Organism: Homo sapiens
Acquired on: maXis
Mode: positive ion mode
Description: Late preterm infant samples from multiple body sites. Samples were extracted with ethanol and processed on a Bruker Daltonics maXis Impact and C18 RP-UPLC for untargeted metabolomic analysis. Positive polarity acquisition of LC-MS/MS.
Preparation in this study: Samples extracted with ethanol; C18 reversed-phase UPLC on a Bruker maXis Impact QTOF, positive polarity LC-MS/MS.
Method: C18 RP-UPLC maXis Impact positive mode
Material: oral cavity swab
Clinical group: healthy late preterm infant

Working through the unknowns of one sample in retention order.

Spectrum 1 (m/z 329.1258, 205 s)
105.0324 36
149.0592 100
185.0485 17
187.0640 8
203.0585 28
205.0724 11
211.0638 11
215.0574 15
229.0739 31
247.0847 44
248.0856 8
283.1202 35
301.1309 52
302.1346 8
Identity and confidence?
Mass differences fit CO to 301.1309, CH2O2 to 283.1202, C6H12O6 to 149.0592. Candidate ion formulas, none certain: C16H17N4O4+ (90% of fragment height). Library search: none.

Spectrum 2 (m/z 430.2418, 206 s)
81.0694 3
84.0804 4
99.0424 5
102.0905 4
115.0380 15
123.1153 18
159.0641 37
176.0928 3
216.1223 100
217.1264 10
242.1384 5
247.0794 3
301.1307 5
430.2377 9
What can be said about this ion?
[M+H]+ of C21H35NO8, probably COC(=O)CCC(=O)OCCN1C(C)(C)CC(OC(=O)CCC(=O)OC)CC1(C)C. Estimated probability 0.78.
Ranked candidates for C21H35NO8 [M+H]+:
  COC(=O)CCC(=O)OCCN1C(C)(C)CC(OC(=O)CCC(=O)OC)CC1(C)C, p=0.78
  not listed, p=0.22
Peaks:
  430.2377 C21H36NO8+ precursor
  242.1384 C12H20NO4+ loss of C9H16O4
  216.1223 C10H18NO4+
  159.0641 C7H11O4+ (piece *CCOC(=O)CCC(=O)OC)
  123.1153 C9H15+
  115.0380 C5H7O3+ (piece *C(=O)CCC(=O)OC)
  99.0424 C5H7O2+
  84.0804 C5H10N+ tetrahydropyridinium (piperidine type)

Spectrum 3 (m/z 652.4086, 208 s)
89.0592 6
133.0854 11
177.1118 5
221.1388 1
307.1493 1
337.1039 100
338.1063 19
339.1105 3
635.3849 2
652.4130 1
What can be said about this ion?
Tentative composition C28H62NO15+.

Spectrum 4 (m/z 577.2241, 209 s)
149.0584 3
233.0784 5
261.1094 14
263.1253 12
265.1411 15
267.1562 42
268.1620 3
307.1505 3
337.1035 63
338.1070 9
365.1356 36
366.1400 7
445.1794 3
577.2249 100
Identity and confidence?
Tentatively Ssioriside, COc1cc(CC(CO)C(COC2OCC(O)C(O)C2O)Cc2cc(OC)c(O)c(OC)c2)cc(OC)c1O or a related isomer (C27H38O12, [M+Na]+). Another ion of the same compound would help confirm this. Estimated probability 0.51.
Peaks:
  577.2249 C27H38NaO12+ precursor
  445.1794 C22H30NaO8+ loss of C5H8O4
  365.1356 C20H22NaO5+
  337.1035 C18H18NaO5+

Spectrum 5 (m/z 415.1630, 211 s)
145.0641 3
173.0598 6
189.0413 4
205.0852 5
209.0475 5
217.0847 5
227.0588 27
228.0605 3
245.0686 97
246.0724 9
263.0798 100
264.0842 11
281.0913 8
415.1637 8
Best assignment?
Tentative composition C19H27O10+. May be an in-source fragment. Much of the strong signal is not assigned to this ion.

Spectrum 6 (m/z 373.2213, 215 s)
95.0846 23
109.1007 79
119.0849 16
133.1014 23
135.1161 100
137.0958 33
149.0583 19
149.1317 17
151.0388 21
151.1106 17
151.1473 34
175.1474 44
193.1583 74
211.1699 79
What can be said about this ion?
C19H33O7+; most likely C19H32O7 as [M+H]+. No structure assigned. Likely class: Fatty Acyls. Estimated probability 0.96.
Ranked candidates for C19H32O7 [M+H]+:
  CC1=CC(=O)CC(C)(C)C1CCC(C)OC1OC(CO)C(O)C(O)C1O, p=0.12
  not listed, p=0.88
Peaks:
  211.1699 C13H23O2+ loss of C6H10O5
  193.1583 C13H21O+ loss of C6H12O6
  175.1474 C13H19+ loss of C6H14O7
  151.1473 C11H19+
  151.1106 C10H15O+
  151.0388 C8H7O3+
  149.1317 C11H17+
  149.0583 C9H9O2+
  137.0958 C9H13O+
  135.1161 C10H15+
  133.1014 C10H13+
  119.0849 C9H11+
  109.1007 C8H13+
  95.0846 C7H11+

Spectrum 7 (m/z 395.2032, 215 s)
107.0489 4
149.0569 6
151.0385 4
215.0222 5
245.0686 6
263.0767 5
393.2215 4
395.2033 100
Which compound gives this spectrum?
Ion formula C19H32NaO7+; adduct and structure open. Another ion of the same compound would help confirm this.

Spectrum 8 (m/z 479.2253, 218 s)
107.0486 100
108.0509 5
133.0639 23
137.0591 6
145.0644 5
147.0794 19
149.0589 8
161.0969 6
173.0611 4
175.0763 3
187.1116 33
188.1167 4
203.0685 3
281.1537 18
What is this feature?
Tentatively OCC1OC(OC(CCc2ccc(O)cc2)CC(O)CCc2ccc(O)cc2)C(O)C(O)C1O or a related isomer (C25H34O9, [M+H]+). Estimated probability 0.51.
Ranked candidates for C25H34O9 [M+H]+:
  OCC1OC(OC(CCc2ccc(O)cc2)CC(O)CCc2ccc(O)cc2)C(O)C(O)C1O, p=0.24
  not listed, p=0.76
Peaks:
  281.1537 C19H21O2+ loss of C6H14O7
  187.1116 C13H15O+
  173.0611 C11H9O2+
  161.0969 C11H13O+
  149.0589 C9H9O2+
  147.0794 C10H11O+
  145.0644 C10H9O+
  137.0591 C8H9O2+
  133.0639 C9H9O+
  107.0486 C7H7O+

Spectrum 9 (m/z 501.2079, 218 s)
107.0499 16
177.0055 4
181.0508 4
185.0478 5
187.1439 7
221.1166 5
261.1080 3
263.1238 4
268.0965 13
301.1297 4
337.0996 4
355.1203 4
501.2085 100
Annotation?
C25H34NaO9+; most likely C25H34O9 as [M+Na]+. No structure assigned. This scan alone may not settle the call. Estimated probability 0.82.
Ranked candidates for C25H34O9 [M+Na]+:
  OCC1OC(OC(CCc2ccc(O)cc2)CC(O)CCc2ccc(O)cc2)C(O)C(O)C1O, p=0.41
  not listed, p=0.59
Peaks:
  501.2085 C25H34NaO9+ precursor
  337.0996 C18H18NaO5+ loss of C7H16O4
  301.1297 C14H21O7+
  221.1166 C13H17O3+
  181.0508 C9H9O4+
  107.0499 C7H7O+

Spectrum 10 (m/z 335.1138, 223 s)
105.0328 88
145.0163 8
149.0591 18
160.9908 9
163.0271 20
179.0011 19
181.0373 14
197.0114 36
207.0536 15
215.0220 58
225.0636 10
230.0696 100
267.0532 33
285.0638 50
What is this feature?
Reads as metal adduct ion. Estimated probability 0.66.

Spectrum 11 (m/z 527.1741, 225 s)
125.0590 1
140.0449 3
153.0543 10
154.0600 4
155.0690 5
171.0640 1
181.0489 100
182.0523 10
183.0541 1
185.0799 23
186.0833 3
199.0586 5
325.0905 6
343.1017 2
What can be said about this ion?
Tentatively COc1cc(C(=O)OCC2OC(Oc3cc(OC)c(OC)c(OC)c3)C(O)C(O)C2O)cc(OC)c1O or a related isomer (C24H30O13, [M+H]+). Estimated probability 0.53.
Ranked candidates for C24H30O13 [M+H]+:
  COc1cc(C(=O)OCC2OC(Oc3cc(OC)c(OC)c(OC)c3)C(O)C(O)C2O)cc(OC)c1O, p=0.12
  COc1cc(OC)c(OC2OC(COC(=O)c3cc(OC)c(O)c(OC)c3)C(O)C(O)C2O)c(OC)c1 (in silico), p=0.04
  not listed, p=0.84
Peaks:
  325.0905 C15H17O8+
  199.0586 C9H11O5+
  185.0799 C9H13O4+
  181.0489 C9H9O4+
  155.0690 C8H11O3+
  153.0543 C8H9O3+

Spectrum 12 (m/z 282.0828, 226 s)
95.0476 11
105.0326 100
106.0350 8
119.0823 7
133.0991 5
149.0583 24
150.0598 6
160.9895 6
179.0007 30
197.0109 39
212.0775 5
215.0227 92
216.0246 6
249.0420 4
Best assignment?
Reads as metal adduct ion. Estimated probability 0.51.

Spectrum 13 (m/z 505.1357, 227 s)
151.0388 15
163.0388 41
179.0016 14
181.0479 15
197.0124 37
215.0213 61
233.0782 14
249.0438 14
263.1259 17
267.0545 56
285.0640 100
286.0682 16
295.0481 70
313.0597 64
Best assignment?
Candidate ion formulas, none certain: C21H29O12S+ (100% of fragment height). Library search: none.

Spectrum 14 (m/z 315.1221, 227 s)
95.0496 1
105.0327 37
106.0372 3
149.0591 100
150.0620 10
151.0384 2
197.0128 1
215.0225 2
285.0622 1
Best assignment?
[M+H]+ of C18H18O5, probably Diethylene glycol dibenzoate, O=C(OCCOCCOC(=O)c1ccccc1)c1ccccc1. This scan alone may not settle the call. Estimated probability 0.72.
Ranked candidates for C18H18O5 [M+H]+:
  Diethylene glycol dibenzoate, O=C(OCCOCCOC(=O)c1ccccc1)c1ccccc1, p=0.72
  not listed, p=0.28
Peaks:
  149.0591 C9H9O2+ (piece *CCOC(=O)c1ccccc1)
  105.0327 C7H5O+ benzoyl

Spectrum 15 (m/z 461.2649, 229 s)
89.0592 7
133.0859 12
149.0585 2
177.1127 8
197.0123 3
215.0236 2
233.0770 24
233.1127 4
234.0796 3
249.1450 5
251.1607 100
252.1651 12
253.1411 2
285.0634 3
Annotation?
Low-mass fragments fit 89.0592 C4H9O2+. Candidate ion formulas, none certain: C25H37N2O6+ (89% of fragment height). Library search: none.

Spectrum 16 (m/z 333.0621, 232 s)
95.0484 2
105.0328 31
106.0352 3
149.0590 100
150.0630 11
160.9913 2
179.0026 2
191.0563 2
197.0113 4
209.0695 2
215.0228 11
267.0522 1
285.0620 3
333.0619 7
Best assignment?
[M+Na]+ of C12H14N4O4S, probably Sulfadimethoxine, COc1cc(NS(=O)(=O)c2ccc(N)cc2)nc(OC)n1. Likely class: Benzene and substituted derivatives. Another ion of the same compound would help confirm this. Estimated probability 0.74.
Peaks:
  333.0619 C12H14N4NaO4S+ precursor
  149.0590 C9H9O2+ loss of C3H5N4NaO2S
  105.0328 C7H5O+

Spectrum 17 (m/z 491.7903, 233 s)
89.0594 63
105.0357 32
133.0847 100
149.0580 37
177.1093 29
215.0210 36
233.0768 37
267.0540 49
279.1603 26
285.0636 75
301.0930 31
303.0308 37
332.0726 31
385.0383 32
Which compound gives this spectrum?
Low-mass fragments fit 89.0594 C4H9O2+. Possible markers: 89.0594 (polyethylene glycol unit). No formula scored well. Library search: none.

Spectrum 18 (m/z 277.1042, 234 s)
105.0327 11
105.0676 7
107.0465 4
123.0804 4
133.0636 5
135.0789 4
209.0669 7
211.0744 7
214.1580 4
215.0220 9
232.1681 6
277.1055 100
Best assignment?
Tentative composition C13H18NaO5+. This scan alone may not settle the call. Estimated probability 0.68.
Peaks:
  277.1055 C13H18NaO5+ precursor
  123.0804 C8H11O+ loss of C5H7NaO4
  107.0465 C5H8NaO+ loss of C8H10O4
  105.0327 C7H5O+ loss of C6H13NaO4

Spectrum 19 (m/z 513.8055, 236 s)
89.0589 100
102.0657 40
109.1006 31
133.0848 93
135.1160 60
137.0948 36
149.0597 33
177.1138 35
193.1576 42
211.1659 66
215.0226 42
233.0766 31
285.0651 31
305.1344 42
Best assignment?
Low-mass fragments fit 89.0589 C4H9O2+. Possible markers: 89.0589 (polyethylene glycol unit). No formula scored well. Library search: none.

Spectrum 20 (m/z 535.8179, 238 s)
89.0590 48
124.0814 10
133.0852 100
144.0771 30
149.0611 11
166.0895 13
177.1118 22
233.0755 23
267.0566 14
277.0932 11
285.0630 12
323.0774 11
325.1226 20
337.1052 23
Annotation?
Low-mass fragments fit 89.0590 C4H9O2+. Possible markers: 89.0590 (polyethylene glycol unit). No formula scored well. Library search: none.

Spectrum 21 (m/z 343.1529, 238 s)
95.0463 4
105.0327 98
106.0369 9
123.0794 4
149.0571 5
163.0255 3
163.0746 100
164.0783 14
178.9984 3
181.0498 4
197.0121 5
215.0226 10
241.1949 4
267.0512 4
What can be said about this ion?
Tentatively Di(propylene glycol) dibenzoate, CC(COCC(C)OC(=O)c1ccccc1)OC(=O)c1ccccc1 (C20H22O5, [M+H]+). Likely class: Benzene and substituted derivatives. Estimated probability 0.59.
Ranked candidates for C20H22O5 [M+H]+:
  Di(propylene glycol) dibenzoate, CC(COCC(C)OC(=O)c1ccccc1)OC(=O)c1ccccc1, p=0.59
  2-(2-benzoyloxypropoxy)propyl benzoate, CC(COC(=O)c1ccccc1)OCC(C)OC(=O)c1ccccc1, p=0.11
  3-(3-benzoyloxypropoxy)propyl benzoate, O=C(OCCCOCCCOC(=O)c1ccccc1)c1ccccc1, p=0.10
  2-(1-benzoyloxypropan-2-yloxy)propyl benzoate, CC(COC(=O)c1ccccc1)OC(C)COC(=O)c1ccccc1, p=0.09
  not listed, p=0.11
Peaks:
  163.0746 C10H11O2+ loss of C10H12O3
  123.0794 C8H11O+
  105.0327 C7H5O+

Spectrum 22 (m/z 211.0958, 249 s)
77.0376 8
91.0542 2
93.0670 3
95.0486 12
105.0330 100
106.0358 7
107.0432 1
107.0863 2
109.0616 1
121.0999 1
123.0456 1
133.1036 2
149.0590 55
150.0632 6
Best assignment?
[M+H]+ of C11H14O4, probably 2-(2-Hydroxyethoxy)ethyl benzoate, O=C(OCCOCCO)c1ccccc1. Likely class: Benzene and substituted derivatives. Estimated probability 0.74.
Ranked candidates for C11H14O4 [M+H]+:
  2-(2-Hydroxyethoxy)ethyl benzoate, O=C(OCCOCCO)c1ccccc1, p=0.74
  not listed, p=0.26
Peaks:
  149.0590 C9H9O2+ (piece *CCOC(=O)c1ccccc1)
  105.0330 C7H5O+ benzoyl
  95.0486 C6H7O+ loss of C5H8O3
  77.0376 C6H5+ phenyl

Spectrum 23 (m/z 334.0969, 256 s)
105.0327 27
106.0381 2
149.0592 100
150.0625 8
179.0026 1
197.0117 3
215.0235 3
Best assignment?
No formula scored well. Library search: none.

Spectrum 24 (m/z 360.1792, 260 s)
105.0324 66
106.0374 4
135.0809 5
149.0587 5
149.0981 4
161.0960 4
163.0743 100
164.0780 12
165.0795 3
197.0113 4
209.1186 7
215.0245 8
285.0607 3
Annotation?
Tentatively Di(propylene glycol) dibenzoate, CC(COCC(C)OC(=O)c1ccccc1)OC(=O)c1ccccc1 (C20H22O5, [M+NH4]+). Likely class: Benzene and substituted derivatives. Estimated probability 0.62.
Ranked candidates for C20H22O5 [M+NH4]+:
  Di(propylene glycol) dibenzoate, CC(COCC(C)OC(=O)c1ccccc1)OC(=O)c1ccccc1, p=0.62
  2-(2-benzoyloxypropoxy)propyl benzoate, CC(COC(=O)c1ccccc1)OCC(C)OC(=O)c1ccccc1, p=0.14
  2-(1-benzoyloxypropan-2-yloxy)propyl benzoate, CC(COC(=O)c1ccccc1)OC(C)COC(=O)c1ccccc1, p=0.06
  3-(3-benzoyloxypropoxy)propyl benzoate, O=C(OCCCOCCCOC(=O)c1ccccc1)c1ccccc1, p=0.04
  not listed, p=0.14
Peaks:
  163.0743 C10H11O2+ loss of C10H15NO3
  161.0960 C11H13O+ loss of C9H13NO4
  149.0587 C9H9O2+
  135.0809 C9H11O+
  105.0324 C7H5O+

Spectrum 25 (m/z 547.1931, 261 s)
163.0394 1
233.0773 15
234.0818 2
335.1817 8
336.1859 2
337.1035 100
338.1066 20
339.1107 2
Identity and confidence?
Candidate ion formulas, none certain: C26H31N2O11+ (100% of fragment height). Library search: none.

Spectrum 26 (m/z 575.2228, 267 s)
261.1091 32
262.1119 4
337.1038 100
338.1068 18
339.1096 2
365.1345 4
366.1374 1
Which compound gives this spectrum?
Tentative composition C31H36NaO9+. Estimated probability 0.60.

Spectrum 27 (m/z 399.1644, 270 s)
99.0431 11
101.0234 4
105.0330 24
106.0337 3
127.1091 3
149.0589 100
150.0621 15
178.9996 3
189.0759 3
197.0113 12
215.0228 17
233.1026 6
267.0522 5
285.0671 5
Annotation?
C19H27O9+; most likely C19H26O9 as [M+H]+. No structure assigned. Likely class: Benzene and substituted derivatives. Estimated probability 0.88.
Ranked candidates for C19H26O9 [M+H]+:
  O=C(O)CCC(=O)OCCOCCOCCOCCOC(=O)c1ccccc1 (in silico), p=0.20
  not listed, p=0.80
Peaks:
  233.1026 C10H17O6+ loss of C9H10O3
  149.0589 C9H9O2+
  105.0330 C7H5O+
  99.0431 C5H7O2+

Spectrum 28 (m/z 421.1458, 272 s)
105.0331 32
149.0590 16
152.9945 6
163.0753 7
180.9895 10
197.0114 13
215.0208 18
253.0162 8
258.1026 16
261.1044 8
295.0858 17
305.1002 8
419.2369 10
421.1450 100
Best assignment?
Tentative composition C19H26NaO9+. This scan alone may not settle the call. Estimated probability 0.74.
Peaks:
  421.1450 C19H26NaO9+ precursor
  163.0753 C10H11O2+
  149.0590 C9H9O2+
  105.0331 C7H5O+

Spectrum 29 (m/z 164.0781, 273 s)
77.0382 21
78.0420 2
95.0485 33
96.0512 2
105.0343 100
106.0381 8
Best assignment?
Ion formula C10H11O2+; adduct and structure open. What was isolated is the M+1 isotope of that ion. Estimated probability 0.93.
